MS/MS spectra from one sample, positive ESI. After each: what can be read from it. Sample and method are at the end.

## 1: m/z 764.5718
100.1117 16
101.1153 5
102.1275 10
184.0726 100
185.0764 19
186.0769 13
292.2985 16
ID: By mass alone: 102.1275 C6H16N+, 100.1117 C6H14N+. No formula scored well. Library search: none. tR 3706 s.

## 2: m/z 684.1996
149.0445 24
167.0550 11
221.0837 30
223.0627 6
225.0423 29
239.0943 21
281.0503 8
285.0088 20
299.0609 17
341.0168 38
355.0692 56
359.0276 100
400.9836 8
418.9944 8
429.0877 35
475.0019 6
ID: Reads as siloxane background ion. tR 3707 s.

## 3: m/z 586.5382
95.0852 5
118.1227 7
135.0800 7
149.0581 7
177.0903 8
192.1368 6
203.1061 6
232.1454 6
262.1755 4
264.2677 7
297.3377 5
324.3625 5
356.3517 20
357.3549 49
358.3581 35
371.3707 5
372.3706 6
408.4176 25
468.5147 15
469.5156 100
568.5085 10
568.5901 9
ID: Best ion formula, uncertain: C35H72NO5+. tR 3708 s.

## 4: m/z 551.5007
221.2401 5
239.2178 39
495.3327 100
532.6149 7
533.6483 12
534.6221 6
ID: Composition C35H67O4+; not identified further. A better scan would help confirm this. Much of the strong signal is not assigned to this ion. tR 3708 s.

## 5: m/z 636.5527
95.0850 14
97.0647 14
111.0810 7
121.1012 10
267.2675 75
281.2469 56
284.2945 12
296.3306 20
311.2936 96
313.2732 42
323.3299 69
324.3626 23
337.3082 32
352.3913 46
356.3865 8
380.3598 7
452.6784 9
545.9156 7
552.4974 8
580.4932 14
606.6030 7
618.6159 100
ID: Best ion formula, uncertain: C39H74NO5+. tR 3708 s.
Annotated peaks: 580.4932 C35H66NO5+ | 552.4974 C34H66NO4+ | 356.3865 C23H50NO+ | 352.3913 C24H50N+ | 337.3082 C22H41O2+ | 324.3626 C22H46N+ | 323.3299 C22H43O+ | 313.2732 C19H37O3+ | 311.2936 C20H39O2+ | 296.3306 C20H42N+ | 284.2945 C18H38NO+ | 281.2469 C18H33O2+ | 267.2675 C18H35O+ | 121.1012 C9H13+ | 111.0810 C7H11O+ | 97.0647 C6H9O+ | 95.0850 C7H11+

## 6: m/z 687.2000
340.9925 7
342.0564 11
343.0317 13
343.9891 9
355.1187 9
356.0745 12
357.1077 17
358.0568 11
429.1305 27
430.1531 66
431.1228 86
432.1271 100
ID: Reads as siloxane background ion. A better scan would help confirm this. tR 3710 s.

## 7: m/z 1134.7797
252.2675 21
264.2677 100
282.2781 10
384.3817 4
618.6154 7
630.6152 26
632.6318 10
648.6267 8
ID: Tentatively iGb3Cer d18:1/24:1, CCCCCCCCC=CCCCCCCCCCCCCCC(=O)NC(COC1OC(CO)C(OC2OC(CO)C(O)C(OC3OC(CO)C(O)C(O)C3O)C2O)C(O)C1O)C(O)C=CCCCCCCCCCCCCC or a related isomer (C60H111NO18, [M+H]+). Class: Sphingolipids. tR 3716 s.
Possible structures for C60H111NO18 [M+H]+ (probability): CCCCCCCCC=CCCCCCCCCCCCCCC(=O)NC(COC1OC(CO)C(OC2OC(CO)C(OC3OC(CO)C(O)C(O)C3O)C(O)C2O)C(O)C1O)C(O)C=CCCCCCCCCCCCCC, p=30% | iGb3Cer d18:1/24:1, CCCCCCCCC=CCCCCCCCCCCCCCC(=O)NC(COC1OC(CO)C(OC2OC(CO)C(O)C(OC3OC(CO)C(O)C(O)C3O)C2O)C(O)C1O)C(O)C=CCCCCCCCCCCCCC, p=22% | none of these, p=48%
Annotated peaks: 648.6267 C42H82NO3+ | 632.6318 C42H82NO2+ | 630.6152 C42H80NO2+ | 384.3817 C24H50NO2+ | 282.2781 C18H36NO+ | 264.2677 C18H34N+ | 252.2675 C17H34N+

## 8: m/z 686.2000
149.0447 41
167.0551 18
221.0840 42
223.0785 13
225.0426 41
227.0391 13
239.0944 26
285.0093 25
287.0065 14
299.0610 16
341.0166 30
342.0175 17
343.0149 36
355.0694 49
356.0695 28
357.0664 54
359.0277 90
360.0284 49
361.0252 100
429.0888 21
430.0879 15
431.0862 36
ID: Reads as siloxane background ion. tR 3718 s.

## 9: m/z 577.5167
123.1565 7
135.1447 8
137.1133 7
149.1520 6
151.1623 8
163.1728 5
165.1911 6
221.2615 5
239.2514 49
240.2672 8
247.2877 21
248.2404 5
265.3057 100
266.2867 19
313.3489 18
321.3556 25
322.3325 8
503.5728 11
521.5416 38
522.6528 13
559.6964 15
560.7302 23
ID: Composition C37H69O4+; not identified further. A better scan would help confirm this. tR 3720 s.

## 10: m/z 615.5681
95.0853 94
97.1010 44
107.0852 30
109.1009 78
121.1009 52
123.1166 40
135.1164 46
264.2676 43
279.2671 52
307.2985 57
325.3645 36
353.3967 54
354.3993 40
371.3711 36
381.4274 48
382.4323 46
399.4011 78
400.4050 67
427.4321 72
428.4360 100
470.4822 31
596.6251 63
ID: By mass alone: 135.1164 C10H15+, 123.1166 C9H15+, 121.1009 C9H13+, 109.1009 C8H13+, 107.0852 C8H11+, 97.1010 C7H13+, 95.0853 C7H11+. No formula scored well. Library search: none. tR 3720 s.

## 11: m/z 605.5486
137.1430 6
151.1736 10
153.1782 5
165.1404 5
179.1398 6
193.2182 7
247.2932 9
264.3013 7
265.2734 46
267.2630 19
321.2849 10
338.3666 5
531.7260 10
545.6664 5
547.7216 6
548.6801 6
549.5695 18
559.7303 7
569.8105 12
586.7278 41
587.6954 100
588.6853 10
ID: Composition C39H73O4+; not identified further. A better scan would help confirm this. tR 3720 s.

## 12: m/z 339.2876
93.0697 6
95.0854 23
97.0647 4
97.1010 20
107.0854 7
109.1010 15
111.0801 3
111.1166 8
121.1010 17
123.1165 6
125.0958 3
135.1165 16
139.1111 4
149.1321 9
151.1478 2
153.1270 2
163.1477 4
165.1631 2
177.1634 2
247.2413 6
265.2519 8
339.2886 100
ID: Ion C21H39O3+, likely [M+H-H2O]+ of C21H40O4; structure open. tR 3722 s.
Annotated peaks: 339.2886 C21H39O3+ precursor | 265.2519 C18H33O+ | 247.2413 C18H31+ | 177.1634 C13H21+ | 165.1631 C12H21+ | 163.1477 C12H19+ | 153.1270 C10H17O+ | 151.1478 C11H19+ | 149.1321 C11H17+ | 139.1111 C9H15O+ | 135.1165 C10H15+ | 125.0958 C8H13O+ | 123.1165 C9H15+ | 121.1010 C9H13+ | 111.1166 C8H15+ | 111.0801 C7H11O+ | 109.1010 C8H13+ | 107.0854 C8H11+ | 97.1010 C7H13+ | 97.0647 C6H9O+ | 95.0854 C7H11+ | 93.0697 C7H9+

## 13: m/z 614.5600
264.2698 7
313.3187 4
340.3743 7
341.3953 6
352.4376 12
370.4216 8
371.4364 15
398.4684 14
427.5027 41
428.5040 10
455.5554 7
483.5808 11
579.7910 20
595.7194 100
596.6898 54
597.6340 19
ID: Reads as inorganic or metal-containing ion. tR 3723 s.

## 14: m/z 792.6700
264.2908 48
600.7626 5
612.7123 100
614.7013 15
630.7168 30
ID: Composition C48H90NO7+; not identified further. A better scan would help confirm this. Much of the strong signal is not assigned to this ion. tR 3724 s.

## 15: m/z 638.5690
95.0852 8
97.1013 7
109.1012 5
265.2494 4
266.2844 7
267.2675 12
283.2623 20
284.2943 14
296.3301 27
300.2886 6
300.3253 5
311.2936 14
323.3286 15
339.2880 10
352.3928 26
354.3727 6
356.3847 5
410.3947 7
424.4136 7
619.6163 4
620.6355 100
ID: Composition C39H76NO5+; not identified further. tR 3731 s.
Annotated peaks: 424.4136 C27H54NO2+ | 354.3727 C23H48NO+ | 352.3928 C24H50N+ | 339.2880 C21H39O3+ | 323.3286 C22H43O+ | 311.2936 C20H39O2+ | 300.3253 C19H42NO+ | 300.2886 C18H38NO2+ | 296.3301 C20H42N+ | 284.2943 C18H38NO+ | 283.2623 C18H35O2+ | 267.2675 C18H35O+ | 266.2844 C18H36N+ | 109.1012 C8H13+ | 97.1013 C7H13+ | 95.0852 C7H11+

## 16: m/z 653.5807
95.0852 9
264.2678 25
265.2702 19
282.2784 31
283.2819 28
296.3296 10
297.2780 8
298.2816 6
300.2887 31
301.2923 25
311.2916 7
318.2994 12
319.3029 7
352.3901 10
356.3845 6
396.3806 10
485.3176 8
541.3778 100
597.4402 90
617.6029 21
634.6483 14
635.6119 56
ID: Best ion formula, uncertain: C39H77N2O5+. Another ion of the same compound would help confirm this. tR 3732 s.

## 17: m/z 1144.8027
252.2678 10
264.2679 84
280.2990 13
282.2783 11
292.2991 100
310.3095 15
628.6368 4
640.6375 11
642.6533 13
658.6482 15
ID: Best ion formula, uncertain: C62H114NO17+. tR 3733 s.
Annotated peaks: 658.6482 C44H84NO2+ | 642.6533 C44H84NO+ | 640.6375 C44H82NO+ | 310.3095 C20H40NO+ | 292.2991 C20H38N+ | 282.2783 C18H36NO+ | 280.2990 C19H38N+ | 264.2679 C18H34N+ | 252.2678 C17H34N+

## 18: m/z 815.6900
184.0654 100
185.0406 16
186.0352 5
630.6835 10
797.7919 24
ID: Best ion formula, uncertain: C51H92NO6+. What was isolated is the M+1 isotope of that ion. tR 3735 s.

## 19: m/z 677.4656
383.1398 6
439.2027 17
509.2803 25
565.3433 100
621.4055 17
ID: Best ion formula, uncertain: C43H66O4P+. tR 3737 s.
Annotated peaks: 621.4055 C39H58O4P+ | 565.3433 C35H50O4P+ | 509.2803 C31H42O4P+ | 439.2027 C26H32O4P+ | 383.1398 C22H24O4P+

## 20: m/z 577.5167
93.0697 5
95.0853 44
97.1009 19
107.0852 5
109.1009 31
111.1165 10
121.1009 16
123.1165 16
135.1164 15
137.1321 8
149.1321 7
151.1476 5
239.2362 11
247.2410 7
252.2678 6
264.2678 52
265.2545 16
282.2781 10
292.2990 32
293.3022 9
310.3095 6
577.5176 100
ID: Composition C37H69O4+; not identified further. Class: Glycerolipids. tR 3737 s.
Annotated peaks: 577.5176 C37H69O4+ precursor | 247.2410 C18H31+ | 239.2362 C16H31O+ | 151.1476 C11H19+ | 149.1321 C11H17+ | 137.1321 C10H17+ | 135.1164 C10H15+ | 123.1165 C9H15+ | 121.1009 C9H13+ | 111.1165 C8H15+ | 109.1009 C8H13+ | 107.0852 C8H11+ | 97.1009 C7H13+ | 95.0853 C7H11+ | 93.0697 C7H9+

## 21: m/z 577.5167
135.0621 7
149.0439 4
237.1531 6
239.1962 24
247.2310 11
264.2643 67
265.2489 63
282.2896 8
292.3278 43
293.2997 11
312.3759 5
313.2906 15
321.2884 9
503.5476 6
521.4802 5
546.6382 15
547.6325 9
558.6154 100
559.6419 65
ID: Composition C37H69O4+; not identified further. A better scan would help confirm this. Much of the strong signal is not assigned to this ion. tR 3738 s.

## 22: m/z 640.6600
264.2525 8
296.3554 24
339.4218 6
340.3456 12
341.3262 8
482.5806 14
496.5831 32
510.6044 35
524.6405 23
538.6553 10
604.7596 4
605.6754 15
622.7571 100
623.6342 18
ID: Reads as inorganic or metal-containing ion. tR 3741 s.

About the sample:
Organism: Homo sapiens
Instrument: LTQ Orbitrap Velos
Sample metadata: treatment: mock infection; method: lipidomics LC-MS/MS positive mode, HSS T3 column, LTQ Orbitrap Velos; time: 0 h; material: primary human airway epithelial cells
Project: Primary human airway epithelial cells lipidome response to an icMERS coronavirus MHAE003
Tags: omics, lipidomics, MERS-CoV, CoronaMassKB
